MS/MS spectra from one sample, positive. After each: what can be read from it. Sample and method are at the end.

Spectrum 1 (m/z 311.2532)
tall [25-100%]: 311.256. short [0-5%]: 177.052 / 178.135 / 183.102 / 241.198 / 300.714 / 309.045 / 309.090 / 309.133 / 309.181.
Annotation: Composition C17H36NaO3+; not identified further. Another ion of the same compound would help confirm this. Retention 424 s.

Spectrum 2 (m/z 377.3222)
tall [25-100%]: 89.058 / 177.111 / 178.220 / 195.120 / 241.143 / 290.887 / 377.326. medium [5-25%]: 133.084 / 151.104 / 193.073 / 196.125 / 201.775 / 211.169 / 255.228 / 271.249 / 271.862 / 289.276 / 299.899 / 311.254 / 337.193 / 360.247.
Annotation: Composition C21H45O5+; not identified further. This scan alone may not settle the call. Some main peaks are unassigned, so the spectrum may be mixed. Retention 424 s.

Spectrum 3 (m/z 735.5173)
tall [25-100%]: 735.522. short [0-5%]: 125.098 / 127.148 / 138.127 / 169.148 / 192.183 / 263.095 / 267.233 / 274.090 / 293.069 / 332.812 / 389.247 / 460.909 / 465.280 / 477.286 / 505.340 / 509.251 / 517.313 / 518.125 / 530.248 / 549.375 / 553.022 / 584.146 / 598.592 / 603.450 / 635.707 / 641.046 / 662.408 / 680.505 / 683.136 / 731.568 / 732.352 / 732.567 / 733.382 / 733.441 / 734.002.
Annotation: Best ion formula, uncertain: C37H76NaO12+. Another ion of the same compound would help confirm this. Retention 426 s.

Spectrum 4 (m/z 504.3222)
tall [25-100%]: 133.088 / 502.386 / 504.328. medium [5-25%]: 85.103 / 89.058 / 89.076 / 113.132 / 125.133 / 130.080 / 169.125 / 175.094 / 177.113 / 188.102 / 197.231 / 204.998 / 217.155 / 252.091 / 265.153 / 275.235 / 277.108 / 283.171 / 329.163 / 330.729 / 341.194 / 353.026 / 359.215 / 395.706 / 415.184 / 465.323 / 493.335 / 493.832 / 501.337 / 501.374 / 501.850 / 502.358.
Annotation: Fragments with one fitting formula: 125.133 C9H17+, 113.132 C8H17+, 89.058 C4H9O2+, 85.103 C6H13+. No confident formula. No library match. Retention 428 s.

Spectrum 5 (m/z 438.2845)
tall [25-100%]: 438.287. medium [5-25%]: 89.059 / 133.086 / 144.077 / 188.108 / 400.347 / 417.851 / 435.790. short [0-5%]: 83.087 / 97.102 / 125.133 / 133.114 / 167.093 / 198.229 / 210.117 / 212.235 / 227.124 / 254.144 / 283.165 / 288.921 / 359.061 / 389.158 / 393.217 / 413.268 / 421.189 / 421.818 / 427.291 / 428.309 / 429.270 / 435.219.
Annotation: Fragments with one fitting formula: 125.133 C9H17+, 97.102 C7H13+, 89.059 C4H9O2+, 83.087 C6H11+. No confident formula. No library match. Retention 430 s.

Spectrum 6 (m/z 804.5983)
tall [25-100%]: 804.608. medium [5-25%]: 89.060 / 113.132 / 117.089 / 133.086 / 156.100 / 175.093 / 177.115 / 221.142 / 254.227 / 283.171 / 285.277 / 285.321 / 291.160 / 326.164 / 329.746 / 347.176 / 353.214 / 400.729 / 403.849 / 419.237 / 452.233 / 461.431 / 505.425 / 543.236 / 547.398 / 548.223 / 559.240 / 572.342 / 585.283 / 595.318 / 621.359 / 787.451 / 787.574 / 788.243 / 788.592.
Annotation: Best ion formula, uncertain: C40H86NO14+. Another ion of the same compound would help confirm this. Retention 432 s.

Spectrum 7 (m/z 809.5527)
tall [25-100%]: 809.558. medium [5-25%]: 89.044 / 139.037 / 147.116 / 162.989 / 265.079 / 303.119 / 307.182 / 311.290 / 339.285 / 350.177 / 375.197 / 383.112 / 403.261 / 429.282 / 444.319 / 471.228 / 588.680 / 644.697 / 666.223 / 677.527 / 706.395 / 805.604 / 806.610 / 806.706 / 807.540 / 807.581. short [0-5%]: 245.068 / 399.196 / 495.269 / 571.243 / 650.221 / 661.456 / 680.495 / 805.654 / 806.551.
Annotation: Best ion formula, uncertain: C40H82NaO14+. Another ion of the same compound would help confirm this. Retention 434 s.

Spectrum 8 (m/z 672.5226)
tall [25-100%]: 672.527 [C34H74NO11+ precursor]. medium [5-25%]: 89.059 [C4H9O2+] / 133.088 / 175.094 / 177.111 [C8H17O4+] / 197.226 [C14H29+] / 241.263 / 285.282 [C18H37O2+] / 655.499 [C34H71O11+] / 656.511. short [0-5%]: 99.118 [C7H15+] / 103.076 [C5H11O2+] / 112.124 / 125.135 / 127.149 [C9H19+] / 132.990 / 133.134 / 134.087 / 141.167 / 155.178 [C11H23+] / 173.129 / 178.114 / 196.241 / 203.138 / 263.134 / 267.171 [C19H23O+] / 272.037 / 327.194 [C21H27O3+] / 329.307 [C20H41O3+] / 345.247 / 397.193 / 401.236 [C17H37O10+] / 439.213 / 459.287 / 556.686 / 656.329.
Annotation: Best ion formula, uncertain: C34H74NO11+. Estimated probability 0.58. Retention 434 s.

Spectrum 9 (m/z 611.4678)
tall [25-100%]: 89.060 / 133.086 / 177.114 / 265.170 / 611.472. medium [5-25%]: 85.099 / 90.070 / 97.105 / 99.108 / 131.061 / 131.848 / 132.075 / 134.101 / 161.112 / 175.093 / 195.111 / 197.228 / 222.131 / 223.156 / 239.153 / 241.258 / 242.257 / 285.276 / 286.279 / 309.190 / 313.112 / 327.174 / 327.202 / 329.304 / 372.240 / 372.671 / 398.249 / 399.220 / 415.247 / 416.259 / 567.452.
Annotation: Best ion formula, uncertain: C32H67O10+. Retention 437 s.

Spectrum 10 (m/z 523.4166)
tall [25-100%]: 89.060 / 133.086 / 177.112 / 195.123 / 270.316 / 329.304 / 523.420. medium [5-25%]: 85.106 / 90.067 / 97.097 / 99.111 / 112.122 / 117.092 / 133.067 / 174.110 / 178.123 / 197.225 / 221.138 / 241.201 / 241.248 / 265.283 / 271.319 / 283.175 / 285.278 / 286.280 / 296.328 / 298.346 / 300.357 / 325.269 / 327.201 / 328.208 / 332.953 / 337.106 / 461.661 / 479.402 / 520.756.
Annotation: Composition C28H59O8+; not identified further. This scan alone may not settle the call. Retention 439 s.

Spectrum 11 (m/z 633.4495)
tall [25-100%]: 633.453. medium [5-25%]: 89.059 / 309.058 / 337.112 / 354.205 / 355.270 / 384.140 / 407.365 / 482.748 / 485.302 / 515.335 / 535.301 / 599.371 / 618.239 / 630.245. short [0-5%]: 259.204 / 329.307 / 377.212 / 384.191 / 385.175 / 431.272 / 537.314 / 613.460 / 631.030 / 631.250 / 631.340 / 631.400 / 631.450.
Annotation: Best ion formula, uncertain: C32H66NaO10+. Another ion of the same compound would help confirm this. Retention 440 s.

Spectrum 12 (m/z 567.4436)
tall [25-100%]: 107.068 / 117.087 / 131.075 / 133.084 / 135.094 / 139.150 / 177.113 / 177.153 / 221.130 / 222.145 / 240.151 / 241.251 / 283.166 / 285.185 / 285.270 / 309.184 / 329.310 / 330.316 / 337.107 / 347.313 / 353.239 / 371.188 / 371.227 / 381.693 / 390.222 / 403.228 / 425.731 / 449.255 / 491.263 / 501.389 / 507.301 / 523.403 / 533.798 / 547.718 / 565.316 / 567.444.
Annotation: Best ion formula, uncertain: C30H63O9+. This scan alone may not settle the call. Some main peaks are unassigned, so the spectrum may be mixed. Retention 440 s.

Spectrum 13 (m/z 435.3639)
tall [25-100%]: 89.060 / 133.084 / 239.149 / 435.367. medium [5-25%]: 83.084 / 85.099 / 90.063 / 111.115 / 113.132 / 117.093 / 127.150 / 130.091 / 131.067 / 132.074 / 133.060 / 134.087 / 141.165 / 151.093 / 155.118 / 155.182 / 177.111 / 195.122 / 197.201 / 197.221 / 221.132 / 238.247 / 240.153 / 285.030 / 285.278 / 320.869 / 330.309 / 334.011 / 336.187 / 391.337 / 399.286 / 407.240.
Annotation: Best ion formula, uncertain: C24H51O6+. Retention 441 s.

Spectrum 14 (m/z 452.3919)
tall [25-100%]: 239.148 [C10H23O6+] / 435.368 [C24H51O6+] / 436.372 / 452.397 [C24H54NO6+ precursor]. medium [5-25%]: 85.104 / 89.059 / 117.091 [C6H13O2+] / 127.153 / 133.085 / 134.092 / 151.099 / 177.113 / 195.122 [C8H19O5+] / 239.214 / 240.123 / 240.151 / 289.026 / 433.293 / 437.323 / 437.379 / 438.378. short [0-5%]: 154.967 / 178.114 / 189.136 / 193.879 / 241.155 / 241.251 [C16H33O+] / 292.104 / 329.304 / 330.299 / 338.159 / 347.313 [C20H43O4+] / 370.306 / 429.834 / 431.233 / 435.480.
Annotation: Likely formula C24H50O6 ([M+NH4]+, ion C24H54NO6+). Class: Organooxygen compounds. This scan alone may not settle the call. Estimated probability 0.91. Retention 442 s.
Possible structures for C24H50O6 [M+NH4]+ (probability): CCCCCCCCCCCCCCOCCOCCOCCOCCOCCO, p=47%; none of these, p=53%

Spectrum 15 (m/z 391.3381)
tall [25-100%]: 195.122 [C8H19O5+] / 391.342 [C22H47O5+ precursor]. medium [5-25%]: 89.057 / 89.111 / 97.101 [C7H13+] / 99.115 [C7H15+] / 107.071 [C4H11O3+] / 111.118 [C8H15+] / 113.132 [C8H17+] / 128.150 / 133.051 [C5H9O4+] / 133.084 / 133.111 / 135.097 / 151.096 [C6H15O4+] / 177.087 / 177.113 / 178.122 / 196.131 / 197.117 / 197.224 / 219.783 / 228.925 / 242.257 / 268.853 / 285.276 [C18H37O2+] / 289.012 / 301.052 / 303.295 / 303.882 / 325.211 / 329.311 / 329.344 [C21H45O2+] / 347.317 [C20H43O4+] / 389.251 / 389.318.
Annotation: Likely formula C22H46O5 ([M+H]+, ion C22H47O5+). This scan alone may not settle the call. Estimated probability 0.80. Retention 442 s.
Possible structures for C22H46O5 [M+H]+ (probability): 2-[2-[2-(2-tetradecoxyethoxy)ethoxy]ethoxy]ethanol, CCCCCCCCCCCCCCOCCOCCOCCOCCO, p=31%; 1-[2-[2-[2-(2-hexoxyethoxy)ethoxy]ethoxy]ethoxy]octane, CCCCCCCCOCCOCCOCCOCCOCCCCCC, p=6%; 1-[2-[2-[2-(2-heptoxyethoxy)ethoxy]ethoxy]ethoxy]heptane, CCCCCCCOCCOCCOCCOCCOCCCCCCC, p=6%; 2-[2-[2-(2-tetradecan-6-yloxyethoxy)ethoxy]ethoxy]ethanol, CCCCCCCCC(CCCCC)OCCOCCOCCOCCO, p=6%; 2-[2-[2-(2-tetradecan-7-yloxyethoxy)ethoxy]ethoxy]ethanol, CCCCCCCC(CCCCCC)OCCOCCOCCOCCO, p=4%; none of these, p=47%

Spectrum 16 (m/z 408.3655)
tall [25-100%]: 133.085 / 195.122 [C8H19O5+] / 391.343 [C22H47O5+] / 392.347. medium [5-25%]: 89.061 / 90.063 / 107.071 [C4H11O3+] / 111.114 / 134.092 / 141.092 [C8H13O2+] / 154.985 / 177.116 / 189.175 / 192.142 / 195.079 / 197.227 [C14H29+] / 199.136 / 228.940 / 241.202 / 256.155 / 263.237 / 285.290 / 325.269 / 391.262 / 391.821 / 392.744 / 393.305 / 393.346 / 393.447 / 400.191 / 408.369 [C22H50NO5+ precursor]. short [0-5%]: 141.166 [C10H21+] / 340.140 / 353.786 / 393.914 / 406.173.
Annotation: Best ion formula, uncertain: C22H50NO5+. Another ion of the same compound would help confirm this. Estimated probability 0.74. Retention 443 s.

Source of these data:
Organism or sample type: Homo sapiens
Mass spectrometer: maXis
Sample metadata: time: Week 4; method: reverse phase C18, positive ESI, Maxis Impact II; clinical group: healthy; material: skin swab, lower back
Study: Lululemon clothes study
Tags: clothes, beauty
